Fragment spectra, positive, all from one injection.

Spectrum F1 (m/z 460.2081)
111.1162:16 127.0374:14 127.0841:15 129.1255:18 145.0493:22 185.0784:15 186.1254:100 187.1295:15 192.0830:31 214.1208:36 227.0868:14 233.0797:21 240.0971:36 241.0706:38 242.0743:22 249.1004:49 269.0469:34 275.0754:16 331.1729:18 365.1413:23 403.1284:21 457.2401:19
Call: Unassigned. Elutes at 195 s.

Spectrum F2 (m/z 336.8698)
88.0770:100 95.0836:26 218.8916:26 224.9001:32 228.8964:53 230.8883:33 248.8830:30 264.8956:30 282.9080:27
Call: Reads as inorganic or metal-containing ion. Elutes at 572 s.

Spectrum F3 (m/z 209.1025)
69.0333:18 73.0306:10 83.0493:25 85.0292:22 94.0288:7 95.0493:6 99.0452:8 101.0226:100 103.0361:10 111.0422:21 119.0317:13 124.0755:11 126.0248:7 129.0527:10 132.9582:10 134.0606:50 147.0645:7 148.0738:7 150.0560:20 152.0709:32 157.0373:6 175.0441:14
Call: Ion formula probably C8H17O6+. Elutes at 23 s.
Peaks: 69.0333: C4H5O+; 83.0493: C5H7O+; 85.0292: C4H5O2+; 95.0493: C6H7O+; 99.0452: C5H7O2+; 101.0226: C4H5O3+

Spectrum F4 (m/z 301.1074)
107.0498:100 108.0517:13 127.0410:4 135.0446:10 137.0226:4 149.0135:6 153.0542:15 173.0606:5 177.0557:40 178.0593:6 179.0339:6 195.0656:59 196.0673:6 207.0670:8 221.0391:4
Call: Ion C17H17O5+, likely [M+H]+ of C17H16O5; structure open. Elutes at 282 s.
Peaks: 107.0498: C7H7O+; 135.0446: C8H7O2+; 153.0542: C8H9O3+; 173.0606: C11H9O2+; 177.0557: C10H9O3+; 179.0339: C9H7O4+; 195.0656: C10H11O4+

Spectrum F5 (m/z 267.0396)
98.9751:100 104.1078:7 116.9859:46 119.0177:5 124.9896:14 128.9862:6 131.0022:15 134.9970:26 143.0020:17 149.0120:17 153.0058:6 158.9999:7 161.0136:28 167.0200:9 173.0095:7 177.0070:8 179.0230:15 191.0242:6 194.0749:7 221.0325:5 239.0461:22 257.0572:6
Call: Losses from the precursor: C5H8O4 to 134.9970. Elutes at 14 s.

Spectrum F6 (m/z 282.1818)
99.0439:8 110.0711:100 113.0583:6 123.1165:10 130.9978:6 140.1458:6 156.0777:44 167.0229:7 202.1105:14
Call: [M+H]+ of C14H23N3O3; best candidate, uncertain: His-C8:0, CCCCCCCC(=O)NC(Cc1ncc[nH]1)C(=O)O. Class: Carboxylic acids and derivatives. Elutes at 208 s.
Structure candidates for C14H23N3O3 [M+H]+, most likely first: His-C8:0, CCCCCCCC(=O)NC(Cc1ncc[nH]1)C(=O)O (0.57); 3-(1H-imidazol-5-yl)-2-(octanoylamino)propanoic acid, CCCCCCCC(=O)NC(Cc1cnc[nH]1)C(=O)O (0.07); other (0.36)
Peaks: 99.0439: C5H7O2+; 110.0711: C5H8N3+; 123.1165: C9H15+; 156.0777: C6H10N3O2+; 202.1105: C12H14N2O+•

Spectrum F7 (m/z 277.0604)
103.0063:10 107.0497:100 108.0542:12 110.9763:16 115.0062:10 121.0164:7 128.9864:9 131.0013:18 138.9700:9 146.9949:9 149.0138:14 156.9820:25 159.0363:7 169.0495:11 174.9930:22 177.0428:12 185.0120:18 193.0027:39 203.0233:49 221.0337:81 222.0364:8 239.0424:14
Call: Reads as metal adduct ion. Elutes at 270 s.

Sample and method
Source: Malus domestica
Mass spectrometer: maXis
Study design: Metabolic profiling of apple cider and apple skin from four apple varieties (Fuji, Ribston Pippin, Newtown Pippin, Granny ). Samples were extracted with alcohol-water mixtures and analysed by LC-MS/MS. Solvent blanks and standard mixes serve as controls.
Method: maXis Impact HD, C18, positive
Strain: Fuji
Extract: ethanol-water (9:1)
Material: apple cider
